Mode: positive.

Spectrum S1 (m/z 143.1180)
56.0498[5%] C3H6N+
60.0559[3%]
67.0544[9%] C5H7+
69.0700[8%] C5H9+
70.0652[13%] C4H8N+
72.0809[7%] C4H10N+
75.0554[7%] C2H7N2O+
82.0525[3%]
83.0422[10%]
83.0604[9%] C4H7N2+
84.0808[71%] C5H10N+
85.0648[3%]
85.0842[6%]
86.0965[61%] C5H12N+
93.0449[8%]
98.0600[2%]
110.0713[100%]
111.0747[13%]
116.0705[3%]
125.0234[3%]
130.0863[3%]
143.1178[3%] C7H15N2O+ (precursor)
Annotation: Ion formula C7H15N2O+; adduct and structure open. Possibly formed in the source. Retention time: 2.2 min.

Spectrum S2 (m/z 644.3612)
56.0498[7%] C3H6N+
70.0652[100%] C4H8N+
71.0686[5%]
72.0809[33%] C4H10N+
74.0601[20%] C3H8NO+
84.0445[12%] C4H6NO+
86.0965[51%] C5H12N+
87.0554[9%] C3H7N2O+
101.0710[6%] C4H9N2O+
102.0550[4%]
110.0713[7%] C5H8N3+
120.0808[7%] C8H10N+
129.1022[5%] C6H13N2O+
155.0815[6%] C7H11N2O2+
159.0915[4%] C10H11N2+
185.0558[6%] C7H9N2O4+
187.1442[4%] C9H19N2O2+
202.0824[8%] C7H12N3O4+
215.1392[4%] C10H19N2O3+
229.1548[26%] C11H21N2O3+
267.1091[7%] C11H15N4O4+
268.0931[4%] C11H14N3O5+
285.1195[19%] C11H17N4O5+
303.1301[4%] C11H19N4O6+
369.2137[5%] C17H29N4O5+
398.2022[18%] C16H32NO10+
416.2154[5%]
486.2935[4%] C22H40N5O7+
Annotation: Ion C28H50N7O10+, likely [M+H]+ of C28H49N7O10; structure open. A better scan would help confirm this. Retention time: 2.3 min.

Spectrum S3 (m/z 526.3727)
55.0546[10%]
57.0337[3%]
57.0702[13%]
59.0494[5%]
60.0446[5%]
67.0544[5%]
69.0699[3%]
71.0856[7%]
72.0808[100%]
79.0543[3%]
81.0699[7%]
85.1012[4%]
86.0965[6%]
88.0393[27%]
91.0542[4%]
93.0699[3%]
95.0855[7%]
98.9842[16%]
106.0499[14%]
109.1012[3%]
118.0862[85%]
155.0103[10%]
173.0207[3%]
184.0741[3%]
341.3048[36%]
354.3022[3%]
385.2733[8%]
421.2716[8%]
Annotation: By mass alone: 118.0862 C5H12NO2+, 106.0499 C3H8NO3+, 95.0855 C7H11+, 88.0393 C3H6NO2+, 86.0965 C5H12N+, 81.0699 C6H9+, 72.0808 C4H10N+, 71.0856 C5H11+, 67.0544 C5H7+, 60.0446 C2H6NO+, 57.0702 C4H9+, 55.0546 C4H7+. No formula scored well. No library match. Retention time: 2.9 min.

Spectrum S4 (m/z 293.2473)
55.0546[21%] C4H7+
67.0544[88%] C5H7+
69.0700[16%] C5H9+
79.0543[23%] C6H7+
81.0699[100%] C6H9+
83.0856[11%] C6H11+
91.0542[16%] C7H7+
93.0699[23%] C7H9+
95.0492[16%] C6H7O+
95.0855[86%] C7H11+
97.1012[9%] C7H13+
105.0700[15%] C8H9+
107.0855[18%] C8H11+
109.1012[37%] C8H13+
119.0856[13%] C9H11+
121.1012[18%] C9H13+
123.1168[17%] C9H15+
131.0855[9%] C10H11+
133.1013[10%] C10H13+
135.1168[10%] C10H15+
147.1169[12%] C11H15+
151.1118[28%] C10H15O+
161.1325[9%] C12H17+
219.1746[9%] C15H23O+
243.2107[11%] C18H27+
261.2213[13%] C18H29O+
275.2007[21%]
293.2486[17%] C19H33O2+ (precursor)
Annotation: A weak lead: FA 18:3 methyl ester, C19H32O2, [M+H]+. Retention time: 2.9 min.

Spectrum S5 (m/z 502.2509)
60.0447[6%] C2H6NO+
70.0652[90%] C4H8N+
72.0808[32%] C4H10N+
74.0600[6%] C3H8NO+
84.0444[19%] C4H6NO+
84.0808[12%] C5H10N+
86.0964[100%] C5H12N+
102.0549[7%] C4H8NO2+
110.0713[5%] C5H8N3+
116.0706[10%] C5H10NO2+
126.0549[5%] C6H8NO2+
127.0866[14%] C6H11N2O+
129.1022[8%] C6H13N2O+
130.0500[6%] C5H8NO3+
141.0659[6%] C6H9N2O2+
147.0764[6%] C5H11N2O3+
155.0815[8%] C7H11N2O2+
187.1077[6%] C8H15N2O3+
189.0870[7%] C7H13N2O4+
215.1390[11%] C10H19N2O3+
217.0818[6%] C8H13N2O5+
229.1546[18%] C11H21N2O3+
242.1500[8%] C11H20N3O3+
243.1336[8%] C11H19N2O4+
260.1613[6%] C11H22N3O4+
274.1035[8%] C10H16N3O6+
286.1760[16%] C13H24N3O4+
387.1859[6%]
Annotation: Ion C21H36N5O9+, likely [M+H]+ of C21H35N5O9; structure open. Likely class: Polypeptides. Retention time: 2.2 min.

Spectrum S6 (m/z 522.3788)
81.0699[22%] C6H9+
86.0965[97%] C5H12N+
93.0699[16%] C7H9+
95.0856[19%] C7H11+
105.0699[21%] C8H9+
107.0855[18%] C8H11+
114.0663[100%]
119.0857[17%] C9H11+
120.0808[18%] C8H10N+
126.0220[19%]
132.1020[64%] C6H14NO2+
133.1012[14%] C10H13+
143.0857[13%] C11H11+
145.1012[20%] C11H13+
147.1169[12%] C11H15+
148.0040[22%]
157.1013[16%] C12H13+
159.1169[20%] C12H15+
171.1171[14%] C13H15+
199.1484[14%] C15H19+
209.1327[27%] C16H17+
213.1640[14%] C16H21+
227.1434[15%] C16H19O+
319.2420[24%]
337.2526[48%]
468.3474[88%] C30H46NO3+
486.3587[16%] C30H48NO4+
504.3212[16%]
Annotation: Ion formula C30H52NO6+; adduct and structure open. Likely class: Steroids and steroid derivatives. Retention time: 2.8 min.

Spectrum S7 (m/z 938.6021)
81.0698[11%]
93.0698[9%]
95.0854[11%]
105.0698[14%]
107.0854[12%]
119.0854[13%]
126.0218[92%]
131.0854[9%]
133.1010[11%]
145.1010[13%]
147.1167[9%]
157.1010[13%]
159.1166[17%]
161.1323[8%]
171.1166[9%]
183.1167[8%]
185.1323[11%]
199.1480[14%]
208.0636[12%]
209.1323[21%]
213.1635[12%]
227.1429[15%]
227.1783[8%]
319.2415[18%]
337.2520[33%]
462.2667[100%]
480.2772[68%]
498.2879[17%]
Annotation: By mass alone: 171.1166 C13H15+, 161.1323 C12H17+, 159.1166 C12H15+, 157.1010 C12H13+, 147.1167 C11H15+, 145.1010 C11H13+, 133.1010 C10H13+, 131.0854 C10H11+, 119.0854 C9H11+, 107.0854 C8H11+, 105.0698 C8H9+, 95.0854 C7H11+, 93.0698 C7H9+, 81.0698 C6H9+. No formula scored well. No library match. Retention time: 2.8 min.

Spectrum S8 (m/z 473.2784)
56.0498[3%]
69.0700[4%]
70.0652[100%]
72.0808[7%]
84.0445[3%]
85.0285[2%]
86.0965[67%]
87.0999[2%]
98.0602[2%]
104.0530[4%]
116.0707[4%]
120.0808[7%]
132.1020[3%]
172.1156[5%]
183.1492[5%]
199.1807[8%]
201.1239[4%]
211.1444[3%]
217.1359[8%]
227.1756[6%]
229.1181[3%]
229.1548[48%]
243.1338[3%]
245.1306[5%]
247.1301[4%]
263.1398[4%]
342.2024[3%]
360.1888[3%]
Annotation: By mass alone: 120.0808 C8H10N+, 86.0965 C5H12N+, 72.0808 C4H10N+, 70.0652 C4H8N+. No formula scored well. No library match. Retention time: 2.4 min.

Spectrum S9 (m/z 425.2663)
55.0545[3%]
57.0339[6%] C3H5O+
57.0701[22%] C4H9+
59.0494[17%] C3H7O+
69.0701[5%] C5H9+
71.0856[16%] C5H11+
81.0700[7%] C6H9+
83.0858[6%] C6H11+
95.0855[9%] C7H11+
103.9230[3%]
112.9999[91%] CH6O4P+
169.0260[100%] C4H10O5P+
187.0967[3%]
246.2845[4%]
305.0597[4%]
313.2729[42%] C19H37O3+
345.7933[5%]
362.9149[4%]
Annotation: [M+H]+ of C20H41O7P; a weak lead is CCCCCCCCCCCCCCCC(=O)OCC(O)COP(=O)(O)OC or something close to it. Likely class: Glycerophospholipids. Retention time: 5.1 min.
Ranked candidates for C20H41O7P [M+H]+: CCCCCCCCCCCCCCCC(=O)OCC(O)COP(=O)(O)OC 0.67 | CCCCCCCCCCCCCCCC(=O)OC(CO)COP(=O)(O)OC (in silico) 0.03 | not listed 0.30

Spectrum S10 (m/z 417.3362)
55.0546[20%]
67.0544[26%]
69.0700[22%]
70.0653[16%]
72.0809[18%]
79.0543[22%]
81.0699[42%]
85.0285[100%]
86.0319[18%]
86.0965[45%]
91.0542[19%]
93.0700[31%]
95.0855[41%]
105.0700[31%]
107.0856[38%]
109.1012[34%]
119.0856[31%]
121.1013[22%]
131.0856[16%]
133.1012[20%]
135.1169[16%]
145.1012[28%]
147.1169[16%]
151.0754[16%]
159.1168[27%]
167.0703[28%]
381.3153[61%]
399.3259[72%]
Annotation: Neutral losses: H2O to 399.3259, 2 H2O to 381.3153. By mass alone: 159.1168 C12H15+, 147.1169 C11H15+, 145.1012 C11H13+, 135.1169 C10H15+, 133.1012 C10H13+, 131.0856 C10H11+, 121.1013 C9H13+, 119.0856 C9H11+, 109.1012 C8H13+, 107.0856 C8H11+, 105.0700 C8H9+, 95.0855 C7H11+, 93.0700 C7H9+, 91.0542 C7H7+, 86.0965 C5H12N+, 85.0285 C4H5O2+, 81.0699 C6H9+, 79.0543 C6H7+, 72.0809 C4H10N+, 70.0653 C4H8N+, 69.0700 C5H9+, 67.0544 C5H7+, 55.0546 C4H7+. No formula scored well. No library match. Retention time: 2.7 min.

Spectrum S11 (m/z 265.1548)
55.0546[11%] C4H7+
70.0652[3%]
72.0808[100%] C4H10N+
86.0964[2%]
120.0808[29%] C8H10N+
166.0863[12%] C9H12NO2+
265.1550[6%] C14H21N2O3+ (precursor)
Annotation: Likely Valylphenylalanine, CC(C)C(N)C(=O)NC(Cc1ccccc1)C(=O)O or a close isomer (C14H20N2O3, [M+H]+). Retention time: 2.2 min.
Ranked candidates for C14H20N2O3 [M+H]+: Valylphenylalanine, CC(C)C(N)C(=O)NC(Cc1ccccc1)C(=O)O 0.77 | not listed 0.23

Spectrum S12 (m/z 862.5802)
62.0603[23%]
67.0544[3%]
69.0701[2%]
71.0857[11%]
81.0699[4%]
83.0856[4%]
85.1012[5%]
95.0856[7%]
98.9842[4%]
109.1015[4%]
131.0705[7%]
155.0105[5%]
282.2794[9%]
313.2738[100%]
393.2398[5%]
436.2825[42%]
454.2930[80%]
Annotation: By mass alone: 131.0705 C6H11O3+, 95.0856 C7H11+, 85.1012 C6H13+, 71.0857 C5H11+, 62.0603 C2H8NO+. No formula scored well. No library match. Retention time: 2.9 min.

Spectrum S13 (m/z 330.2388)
55.0546[6%] C4H7+
69.0700[2%]
70.0652[11%] C4H8N+
72.0808[100%] C4H10N+
86.0964[51%] C5H12N+
110.0713[2%]
171.1492[27%] C9H19N2O+
185.1650[26%] C10H21N2O+
199.1443[18%] C10H19N2O2+
213.1598[18%] C11H21N2O2+
217.1551[3%]
231.1704[4%] C11H23N2O3+
Annotation: [M+H]+ of C16H31N3O4; a weak lead is Val-Val-Ile, CCC(C)C(NC(=O)C(NC(=O)C(N)C(C)C)C(C)C)C(=O)O or something close to it. Retention time: 2.3 min.
Ranked candidates for C16H31N3O4 [M+H]+: Val-Val-Ile, CCC(C)C(NC(=O)C(NC(=O)C(N)C(C)C)C(C)C)C(=O)O 0.21 | Val-Ile-Val, CCC(C)C(NC(=O)C(N)C(C)C)C(=O)NC(C(=O)O)C(C)C 0.13 | not listed 0.66

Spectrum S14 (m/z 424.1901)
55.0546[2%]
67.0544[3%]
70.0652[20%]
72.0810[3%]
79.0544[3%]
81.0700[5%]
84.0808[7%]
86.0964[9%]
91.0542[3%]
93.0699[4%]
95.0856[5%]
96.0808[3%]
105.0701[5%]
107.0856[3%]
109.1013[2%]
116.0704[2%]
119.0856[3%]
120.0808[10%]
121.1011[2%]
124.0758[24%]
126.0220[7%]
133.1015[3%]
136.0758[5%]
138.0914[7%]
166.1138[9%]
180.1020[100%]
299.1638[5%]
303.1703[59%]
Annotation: Candidate ion formulas, none certain: C20H30N3O5S+ 0.55. Top candidate: [M+H]+ of C20H29N3O5S. If C20H30N3O5S+: main product ions: 303.1703 C17H23N2O3+, 180.1020 C10H14NO2+, 138.0914 C8H12NO+, 136.0758 C8H10NO+, 126.0220 C2H8NO3S+, 124.0758 C7H10NO+, 120.0808 C8H10N+, 105.0701 C8H9+, 95.0856 C7H11+, 93.0699 C7H9+, 86.0964 C5H12N+, 84.0808 C5H10N+, 81.0700 C6H9+, 70.0652 C4H8N+. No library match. Retention time: 2.4 min.

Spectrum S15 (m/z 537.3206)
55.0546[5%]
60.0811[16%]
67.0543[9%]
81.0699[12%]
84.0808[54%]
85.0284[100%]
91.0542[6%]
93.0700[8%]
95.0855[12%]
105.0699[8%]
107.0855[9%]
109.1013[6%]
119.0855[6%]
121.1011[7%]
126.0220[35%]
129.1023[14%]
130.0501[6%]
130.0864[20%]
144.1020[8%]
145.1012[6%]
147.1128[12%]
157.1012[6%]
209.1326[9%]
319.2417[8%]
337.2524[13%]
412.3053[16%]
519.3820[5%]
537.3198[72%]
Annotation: By mass alone: 157.1012 C12H13+, 147.1128 C6H15N2O2+, 145.1012 C11H13+, 144.1020 C7H14NO2+, 130.0864 C6H12NO2+, 130.0501 C5H8NO3+, 129.1023 C6H13N2O+, 121.1011 C9H13+, 119.0855 C9H11+, 109.1013 C8H13+, 107.0855 C8H11+, 105.0699 C8H9+, 95.0855 C7H11+, 93.0700 C7H9+, 91.0542 C7H7+, 85.0284 C4H5O2+, 84.0808 C5H10N+, 81.0699 C6H9+, 67.0543 C5H7+, 60.0811 C3H10N+, 55.0546 C4H7+. Candidate ion formulas, none certain: C25H49N2O8S+ 0.25. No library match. Retention time: 2.6 min.

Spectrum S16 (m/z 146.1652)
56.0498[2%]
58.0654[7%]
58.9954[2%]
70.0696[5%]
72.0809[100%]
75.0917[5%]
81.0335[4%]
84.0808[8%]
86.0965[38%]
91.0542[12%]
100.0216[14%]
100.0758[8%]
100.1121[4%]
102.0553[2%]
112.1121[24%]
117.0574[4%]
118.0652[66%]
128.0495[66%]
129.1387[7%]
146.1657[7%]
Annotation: [M+H]+ of C7H19N3: spermidine, NCCCCNCCCN. Retention time: 2.4 min.

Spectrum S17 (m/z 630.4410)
57.0338[3%]
59.0494[100%] C3H7O+
70.0652[3%]
103.0754[11%] C5H11O2+
114.0663[15%]
115.0689[2%]
115.0865[3%]
117.0911[7%] C6H13O2+
131.0704[76%] C6H11O3+
175.1331[4%]
189.1123[5%] C9H17O4+
247.1541[3%]
Annotation: Ion formula probably C30H64NO12+. Retention time: 2.8 min.
Ranked candidates for C30H60O12 [M+NH4]+: CC(O)COC(C)COC(C)COC(C)COC(C)COC(C)COC(C)COC(C)COC(C)COC(C)C(=O)O (in silico) 0.07 | CC(O)COC(C)COC(C)COC(C)COC(C)COC(C)COC(C)COC(C)COC(C)COCCC(=O)O 0.04 | not listed 0.89

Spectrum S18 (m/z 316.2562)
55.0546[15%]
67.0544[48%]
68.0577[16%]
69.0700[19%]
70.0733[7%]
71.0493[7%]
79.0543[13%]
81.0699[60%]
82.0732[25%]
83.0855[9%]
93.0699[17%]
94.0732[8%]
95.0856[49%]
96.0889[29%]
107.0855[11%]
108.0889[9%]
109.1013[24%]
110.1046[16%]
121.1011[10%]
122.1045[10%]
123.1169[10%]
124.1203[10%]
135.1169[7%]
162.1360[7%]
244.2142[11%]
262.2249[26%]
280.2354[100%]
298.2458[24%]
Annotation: Ion formula probably C18H35O4+. The selected precursor is its M+1 isotope peak. Retention time: 2.8 min.

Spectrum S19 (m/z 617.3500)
56.0498[6%] C3H6N+
69.0700[4%] C5H9+
70.0652[40%] C4H8N+
72.0808[8%] C4H10N+
74.0601[11%] C3H8NO+
84.0444[10%] C4H6NO+
86.0964[100%] C5H12N+
101.0710[12%] C4H9N2O+
120.0808[16%] C8H10N+
130.0501[6%] C5H8NO3+
132.0808[5%] C9H10N+
142.1228[5%] C8H16NO+
143.1180[5%] C7H15N2O+
145.0284[6%] C9H5O2+
147.0765[10%] C5H11N2O3+
159.0917[10%] C10H11N2+
177.0547[9%] C10H9O3+
185.1286[4%] C9H17N2O2+
187.1442[41%] C9H19N2O2+
201.1235[5%] C9H17N2O3+
215.1392[10%] C10H19N2O3+
233.1652[4%] C14H21N2O+
244.1293[31%] C10H18N3O4+
286.1399[7%] C12H20N3O5+
387.1878[12%] C16H27N4O7+
472.2764[5%] C21H38N5O7+
482.2615[5%] C22H36N5O7+
500.2711[8%] C22H38N5O8+
Annotation: Ion formula probably C27H49N6O10+. Retention time: 2.3 min.

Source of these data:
Source: Mus musculus
Acquired on: Q Exactive
Study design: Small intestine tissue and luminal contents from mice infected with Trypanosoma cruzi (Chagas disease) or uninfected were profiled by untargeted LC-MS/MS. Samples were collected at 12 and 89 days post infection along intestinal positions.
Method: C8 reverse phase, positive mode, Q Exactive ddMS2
Treatment: Trypanosoma cruzi infection
Material: small intestine contents
Time: 89 days post infection
Dataset: Mice GIMap Small-Intestine Positive
Accession: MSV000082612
